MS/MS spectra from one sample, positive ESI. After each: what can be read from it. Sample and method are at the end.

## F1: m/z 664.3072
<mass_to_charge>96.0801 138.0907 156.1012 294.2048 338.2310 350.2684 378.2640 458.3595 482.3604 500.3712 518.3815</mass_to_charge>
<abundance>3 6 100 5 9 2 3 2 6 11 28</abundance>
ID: Small ions: 156.1012 C8H14NO2+, 138.0907 C8H12NO+. Retention time: 8.2 min.

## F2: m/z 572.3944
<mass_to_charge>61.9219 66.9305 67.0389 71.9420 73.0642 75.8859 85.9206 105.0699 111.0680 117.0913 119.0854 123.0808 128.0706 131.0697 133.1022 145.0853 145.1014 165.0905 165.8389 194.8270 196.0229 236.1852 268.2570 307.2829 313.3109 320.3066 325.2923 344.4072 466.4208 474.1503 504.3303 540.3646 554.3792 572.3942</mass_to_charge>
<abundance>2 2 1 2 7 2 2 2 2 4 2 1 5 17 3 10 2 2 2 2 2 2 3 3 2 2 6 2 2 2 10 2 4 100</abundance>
<annotation>"" "" "" "" "C4H9O+" "" "" "C8H9+" "" "C6H13O2+" "C9H11+" "C8H11O+" "C6H10NO2+" "C6H11O3+" "" "C7H13O3+" "C11H13+" "C10H13O2+" "" "" "C8H6NO5+" "C11H26NO4+" "" "" "" "" "" "" "" "" "C29H46NO6+" "C33H50NO5+" "" "C34H54NO6+ (precursor)"</annotation>
ID: Best ion formula, uncertain: C34H54NO6+. (p = 0.63). Retention time: 8.4 min.

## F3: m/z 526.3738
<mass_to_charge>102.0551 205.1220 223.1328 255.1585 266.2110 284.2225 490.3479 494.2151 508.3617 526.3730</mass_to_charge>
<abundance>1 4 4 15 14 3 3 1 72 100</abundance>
<annotation>"" "C13H17O2+" "C13H19O3+" "C14H23O4+" "C16H28NO2+" "" "" "" "C29H50NO6+" "C29H52NO7+ (precursor)"</annotation>
ID: Best ion formula, uncertain: C29H52NO7+. This scan alone may not settle the call. (p = 0.82). Retention time: 8.4 min.

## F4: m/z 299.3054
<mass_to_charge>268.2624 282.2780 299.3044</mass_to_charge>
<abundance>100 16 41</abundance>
<annotation>"C17H34NO+" "C18H36NO+" "C18H39N2O+ (precursor)"</annotation>
ID: Tentatively N-[3-(methylamino)propyl]tetradecanamide, CCCCCCCCCCCCCC(=O)NCCCNC or a related isomer (C18H38N2O, [M+H]+). (p = 0.51). Retention time: 8.3 min.
Structure candidates for C18H38N2O [M+H]+, most likely first: 0.51 N-[3-(methylamino)propyl]tetradecanamide, CCCCCCCCCCCCCC(=O)NCCCNC; 0.49 not listed

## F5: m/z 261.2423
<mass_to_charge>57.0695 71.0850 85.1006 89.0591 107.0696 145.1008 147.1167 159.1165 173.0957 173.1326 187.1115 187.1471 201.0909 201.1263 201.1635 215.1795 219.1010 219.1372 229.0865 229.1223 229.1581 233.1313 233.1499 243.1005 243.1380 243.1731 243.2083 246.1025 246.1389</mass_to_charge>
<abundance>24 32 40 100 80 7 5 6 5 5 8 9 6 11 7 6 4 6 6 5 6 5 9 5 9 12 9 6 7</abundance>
<annotation>"C4H9+" "C5H11+" "C6H13+" "" "C4H11O3+" "" "" "" "" "" "" "" "" "" "" "" "" "" "" "" "" "" "" "" "" "" "" "" ""</annotation>
ID: Best ion formula, uncertain: C15H33O3+. The call may need more than this one scan. (p = 0.83). Retention time: 9.8 min.
Structure candidates for C15H32O3 [M+H]+, most likely first: 0.32 1-[2-(2-methoxyethoxy)ethoxy]decane, CCCCCCCCCCOCCOCCOC; 0.68 not listed

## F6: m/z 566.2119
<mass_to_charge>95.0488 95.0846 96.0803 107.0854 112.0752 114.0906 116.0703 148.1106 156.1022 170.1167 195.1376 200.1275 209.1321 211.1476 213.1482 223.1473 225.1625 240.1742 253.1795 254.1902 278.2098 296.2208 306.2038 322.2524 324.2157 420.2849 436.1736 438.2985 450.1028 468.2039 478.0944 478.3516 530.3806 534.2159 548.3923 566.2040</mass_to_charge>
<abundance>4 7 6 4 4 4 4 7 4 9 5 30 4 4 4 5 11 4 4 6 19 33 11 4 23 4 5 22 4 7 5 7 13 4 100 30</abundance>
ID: Small ions: 170.1167 C9H16NO2+, 96.0803 C6H10N+, 95.0846 C7H11+. Retention time: 8.2 min.

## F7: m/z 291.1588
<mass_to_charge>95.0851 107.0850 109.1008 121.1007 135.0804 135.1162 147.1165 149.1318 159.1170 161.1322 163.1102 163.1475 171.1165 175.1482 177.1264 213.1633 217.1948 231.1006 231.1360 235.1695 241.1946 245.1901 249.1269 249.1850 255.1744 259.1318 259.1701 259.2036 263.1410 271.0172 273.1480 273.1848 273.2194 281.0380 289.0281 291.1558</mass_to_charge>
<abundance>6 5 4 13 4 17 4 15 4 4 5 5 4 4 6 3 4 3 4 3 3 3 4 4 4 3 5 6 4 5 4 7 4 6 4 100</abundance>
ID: Precursor loses H2O to 273.1480, CH4O to 259.1318, C2H4O2 to 231.1360, C5H8O4 to 159.1170. Candidate ion formulas, none certain: C17H23O4+ 0.77. If right, neutral C17H22O4, [M+H]+. Under C17H23O4+: main product ions: 273.1480 C17H21O3+, 259.1318 C16H19O3+, 231.1360 C15H19O2+, 231.1006 C14H15O3+, 213.1633 C16H21+, 177.1264 C12H17O+, 175.1482 C13H19+, 171.1165 C13H15+, 163.1475 C12H19+, 163.1102 C11H15O+, 161.1322 C12H17+, 159.1170 C12H15+, 149.1318 C11H17+, 147.1165 C11H15+, 135.1162 C10H15+, 135.0804 C9H11O+, 121.1007 C9H13+, 109.1008 C8H13+, 107.0850 C8H11+, 95.0851 C7H11+. Retention time: 9.6 min.

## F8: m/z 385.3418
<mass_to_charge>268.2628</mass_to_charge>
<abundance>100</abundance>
<annotation>"C17H34NO+"</annotation>
ID: Ion formula C22H45N2O3+; adduct and structure open. This scan alone may not settle the call. (p = 0.98). Retention time: 8.5 min.

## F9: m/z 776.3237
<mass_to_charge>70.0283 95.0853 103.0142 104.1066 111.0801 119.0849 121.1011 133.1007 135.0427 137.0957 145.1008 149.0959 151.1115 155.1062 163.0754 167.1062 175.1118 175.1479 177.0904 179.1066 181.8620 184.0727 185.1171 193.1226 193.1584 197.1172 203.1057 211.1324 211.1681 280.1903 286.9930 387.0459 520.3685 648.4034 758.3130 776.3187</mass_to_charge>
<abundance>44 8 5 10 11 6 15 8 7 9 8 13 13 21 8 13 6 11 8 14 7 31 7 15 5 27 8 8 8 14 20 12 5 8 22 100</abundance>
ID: Small ions: 167.1062 C10H15O2+, 155.1062 C9H15O2+, 151.1115 C10H15O+, 145.1008 C11H13+, 137.0957 C9H13O+, 133.1007 C10H13+, 121.1011 C9H13+, 119.0849 C9H11+, 111.0801 C7H11O+, 104.1066 C5H14NO+, 95.0853 C7H11+, 70.0283 C3H4NO+. Possible markers: 104.1066 (choline). Retention time: 8.8 min.

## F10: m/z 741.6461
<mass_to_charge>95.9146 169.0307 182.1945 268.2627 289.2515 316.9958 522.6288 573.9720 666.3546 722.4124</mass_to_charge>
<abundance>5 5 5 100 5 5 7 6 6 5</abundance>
<annotation>"" "" "" "C17H34NO+" "C20H33O+" "" "" "" "" ""</annotation>
ID: Tentatively Myristamidopropyl betaine, CCCCCCCCCCCCCC(=O)NCCC[N+](C)(C)CC(=O)[O-] or a related isomer (C21H42N2O3, [2M+H]+). Another ion of the same compound would help confirm this. (p = 0.53). Retention time: 8.5 min.

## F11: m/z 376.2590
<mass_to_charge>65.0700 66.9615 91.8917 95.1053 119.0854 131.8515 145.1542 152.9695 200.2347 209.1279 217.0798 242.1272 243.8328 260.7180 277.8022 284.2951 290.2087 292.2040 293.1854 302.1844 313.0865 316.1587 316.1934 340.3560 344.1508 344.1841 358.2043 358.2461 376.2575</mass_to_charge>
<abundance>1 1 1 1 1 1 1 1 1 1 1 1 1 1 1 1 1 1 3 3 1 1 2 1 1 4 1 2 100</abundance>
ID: Best ion formula, uncertain: C21H34N3O3+. Another ion of the same compound would help confirm this. Retention time: 8.3 min.

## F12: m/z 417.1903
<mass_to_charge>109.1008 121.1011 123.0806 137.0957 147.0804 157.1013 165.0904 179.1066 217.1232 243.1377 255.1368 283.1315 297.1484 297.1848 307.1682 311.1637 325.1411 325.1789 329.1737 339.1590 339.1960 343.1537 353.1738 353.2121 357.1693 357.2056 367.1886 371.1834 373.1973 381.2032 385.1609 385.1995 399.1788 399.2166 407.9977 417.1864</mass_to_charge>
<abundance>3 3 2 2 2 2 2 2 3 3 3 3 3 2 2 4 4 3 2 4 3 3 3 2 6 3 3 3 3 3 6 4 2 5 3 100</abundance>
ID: Ion formula C23H29O7+; adduct and structure open. Retention time: 8.2 min.

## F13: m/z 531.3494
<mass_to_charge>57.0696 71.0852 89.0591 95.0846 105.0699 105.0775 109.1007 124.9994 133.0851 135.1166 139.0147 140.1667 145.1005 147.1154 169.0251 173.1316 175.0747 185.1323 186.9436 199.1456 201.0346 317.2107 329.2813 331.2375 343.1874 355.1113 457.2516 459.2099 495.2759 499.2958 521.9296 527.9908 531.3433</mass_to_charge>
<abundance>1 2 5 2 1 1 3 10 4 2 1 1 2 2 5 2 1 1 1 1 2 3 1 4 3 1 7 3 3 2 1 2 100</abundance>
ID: Small ions: 173.1316 C13H17+, 145.1005 C11H13+, 135.1166 C10H15+, 133.0851 C6H13O3+, 109.1007 C8H13+, 95.0846 C7H11+, 89.0591 C4H9O2+, 71.0852 C5H11+, 57.0696 C4H9+. Possible markers: 133.0851 (polyethylene glycol unit), 89.0591 (polyethylene glycol unit). Retention time: 9.8 min.

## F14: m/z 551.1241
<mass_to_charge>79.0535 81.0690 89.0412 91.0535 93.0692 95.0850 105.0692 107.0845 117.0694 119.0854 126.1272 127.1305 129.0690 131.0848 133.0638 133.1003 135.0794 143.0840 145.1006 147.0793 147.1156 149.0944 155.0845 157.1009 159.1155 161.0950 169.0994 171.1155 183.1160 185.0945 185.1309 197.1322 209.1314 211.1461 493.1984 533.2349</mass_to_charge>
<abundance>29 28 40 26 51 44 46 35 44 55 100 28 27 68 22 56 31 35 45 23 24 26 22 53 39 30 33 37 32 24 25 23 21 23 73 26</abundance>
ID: Small ions: 161.0950 C11H13O+, 157.1009 C12H13+, 155.0845 C12H11+, 145.1006 C11H13+, 135.0794 C9H11O+, 133.1003 C10H13+, 133.0638 C9H9O+, 131.0848 C10H11+, 129.0690 C10H9+, 126.1272 C8H16N+, 119.0854 C9H11+, 117.0694 C9H9+, 105.0692 C8H9+, 95.0850 C7H11+, 93.0692 C7H9+, 91.0535 C7H7+, 79.0535 C6H7+. Possible markers: 91.0535 (benzyl or tropylium). Retention time: 8.3 min.

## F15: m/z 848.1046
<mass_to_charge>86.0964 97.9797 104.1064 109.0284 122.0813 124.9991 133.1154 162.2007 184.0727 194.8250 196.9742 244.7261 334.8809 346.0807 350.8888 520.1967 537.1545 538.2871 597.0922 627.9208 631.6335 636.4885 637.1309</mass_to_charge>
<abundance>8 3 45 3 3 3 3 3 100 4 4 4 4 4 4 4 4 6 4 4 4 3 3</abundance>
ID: Small ions: 104.1064 C5H14NO+, 86.0964 C5H12N+. Possible markers: 104.1064 (choline). Retention time: 8.5 min.

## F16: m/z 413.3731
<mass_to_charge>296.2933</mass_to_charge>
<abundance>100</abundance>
<annotation>"C19H38NO+"</annotation>
ID: Best ion formula, uncertain: C24H49N2O3+. Another ion of the same compound would help confirm this. (p = 0.72). Retention time: 9.0 min.

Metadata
Source given for the study: environmental samples
Mass spectrometer: LTQ Orbitrap Elite
Sample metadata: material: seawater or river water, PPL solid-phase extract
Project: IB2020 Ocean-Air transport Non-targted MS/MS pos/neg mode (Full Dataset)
